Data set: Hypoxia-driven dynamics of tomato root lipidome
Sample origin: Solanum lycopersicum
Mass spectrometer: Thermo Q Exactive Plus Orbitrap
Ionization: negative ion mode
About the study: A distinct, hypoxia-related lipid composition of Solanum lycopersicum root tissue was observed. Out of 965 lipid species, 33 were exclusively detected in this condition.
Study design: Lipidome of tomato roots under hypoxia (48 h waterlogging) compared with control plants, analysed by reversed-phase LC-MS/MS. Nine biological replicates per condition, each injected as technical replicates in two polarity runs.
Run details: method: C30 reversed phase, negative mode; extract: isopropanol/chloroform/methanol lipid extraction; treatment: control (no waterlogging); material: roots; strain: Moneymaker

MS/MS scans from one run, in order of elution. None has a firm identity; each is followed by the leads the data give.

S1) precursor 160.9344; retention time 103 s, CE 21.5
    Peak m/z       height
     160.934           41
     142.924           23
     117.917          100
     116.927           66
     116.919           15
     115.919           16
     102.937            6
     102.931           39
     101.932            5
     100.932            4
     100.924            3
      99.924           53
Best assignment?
Likely inorganic or metal-containing ion. Estimated probability 0.80. The spectrum may be mixed.

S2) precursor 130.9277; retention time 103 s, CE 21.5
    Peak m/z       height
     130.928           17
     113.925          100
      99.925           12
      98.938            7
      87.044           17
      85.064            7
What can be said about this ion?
Likely inorganic or metal-containing ion. Estimated probability 0.80.

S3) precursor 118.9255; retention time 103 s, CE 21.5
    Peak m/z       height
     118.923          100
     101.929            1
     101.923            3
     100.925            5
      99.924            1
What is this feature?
Likely inorganic or metal-containing ion. Estimated probability 0.80.

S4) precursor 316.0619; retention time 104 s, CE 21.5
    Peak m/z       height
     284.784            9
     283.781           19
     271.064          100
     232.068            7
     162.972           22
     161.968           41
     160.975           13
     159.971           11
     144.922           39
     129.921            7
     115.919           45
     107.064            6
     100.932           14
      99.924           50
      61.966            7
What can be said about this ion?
Likely inorganic or metal-containing ion. Estimated probability 0.80.

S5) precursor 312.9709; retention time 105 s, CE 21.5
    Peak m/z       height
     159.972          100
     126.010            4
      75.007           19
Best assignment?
Tentatively Triclocarban, O=C(Nc1ccc(Cl)cc1)Nc1ccc(Cl)c(Cl)c1 (C13H9Cl3N2O, [M-H]-). Another ion of the same compound would help confirm this. Estimated probability 0.62. The spectrum may be mixed.

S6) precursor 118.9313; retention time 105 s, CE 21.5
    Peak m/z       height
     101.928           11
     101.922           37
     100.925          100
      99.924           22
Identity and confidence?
Likely inorganic or metal-containing ion. Estimated probability 0.80. The spectrum may be mixed.

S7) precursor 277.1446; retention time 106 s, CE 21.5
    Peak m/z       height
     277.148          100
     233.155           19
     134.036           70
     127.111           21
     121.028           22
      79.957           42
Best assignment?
Best ion formula, uncertain: C16H21O4-. This scan alone may not settle the call. The spectrum may be mixed.

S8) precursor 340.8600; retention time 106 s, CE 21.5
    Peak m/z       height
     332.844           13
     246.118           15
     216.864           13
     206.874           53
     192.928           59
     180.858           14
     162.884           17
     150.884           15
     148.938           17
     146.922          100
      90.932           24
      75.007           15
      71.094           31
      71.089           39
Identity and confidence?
Likely inorganic or metal-containing ion. Estimated probability 0.80.

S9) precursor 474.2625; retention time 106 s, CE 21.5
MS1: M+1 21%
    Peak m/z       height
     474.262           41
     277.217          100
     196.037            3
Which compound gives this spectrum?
Likely the lipid LPE 18:3 (C23H42NO7P, [M-H]-). Estimated probability 0.87.

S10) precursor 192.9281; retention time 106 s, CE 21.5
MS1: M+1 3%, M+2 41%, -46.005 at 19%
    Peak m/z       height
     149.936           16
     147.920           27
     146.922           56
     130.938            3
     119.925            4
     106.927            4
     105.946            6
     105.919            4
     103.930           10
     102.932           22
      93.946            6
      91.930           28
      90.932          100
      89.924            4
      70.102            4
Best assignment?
Likely inorganic or metal-containing ion. Estimated probability 0.80.

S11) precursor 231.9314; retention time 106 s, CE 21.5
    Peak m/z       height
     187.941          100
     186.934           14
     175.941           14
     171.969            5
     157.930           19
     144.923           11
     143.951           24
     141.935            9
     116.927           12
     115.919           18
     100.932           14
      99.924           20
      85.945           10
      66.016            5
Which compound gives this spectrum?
Likely inorganic or metal-containing ion. Estimated probability 0.80.

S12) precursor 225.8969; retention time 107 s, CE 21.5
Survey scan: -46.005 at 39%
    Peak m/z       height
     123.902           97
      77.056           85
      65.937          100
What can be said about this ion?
Likely inorganic or metal-containing ion. This scan alone may not settle the call. Estimated probability 0.78.

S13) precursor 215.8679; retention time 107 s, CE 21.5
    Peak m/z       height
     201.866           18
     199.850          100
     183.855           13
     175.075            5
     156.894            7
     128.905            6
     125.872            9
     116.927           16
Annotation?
Likely inorganic or metal-containing ion. Estimated probability 0.80.

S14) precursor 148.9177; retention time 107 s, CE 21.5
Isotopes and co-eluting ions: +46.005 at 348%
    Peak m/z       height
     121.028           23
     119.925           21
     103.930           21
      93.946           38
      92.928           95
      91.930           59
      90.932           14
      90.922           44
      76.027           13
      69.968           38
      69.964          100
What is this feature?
Likely inorganic or metal-containing ion. Estimated probability 0.80.

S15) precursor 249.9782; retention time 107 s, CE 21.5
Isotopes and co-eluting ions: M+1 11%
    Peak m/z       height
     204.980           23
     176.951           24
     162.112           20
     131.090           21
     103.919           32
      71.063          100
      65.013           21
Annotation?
Likely inorganic or metal-containing ion. This scan alone may not settle the call. Estimated probability 0.78.

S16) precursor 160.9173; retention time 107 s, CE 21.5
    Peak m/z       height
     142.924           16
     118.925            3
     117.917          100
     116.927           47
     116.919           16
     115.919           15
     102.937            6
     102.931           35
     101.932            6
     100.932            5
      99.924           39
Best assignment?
Likely inorganic or metal-containing ion. Estimated probability 0.80. The spectrum may be mixed.
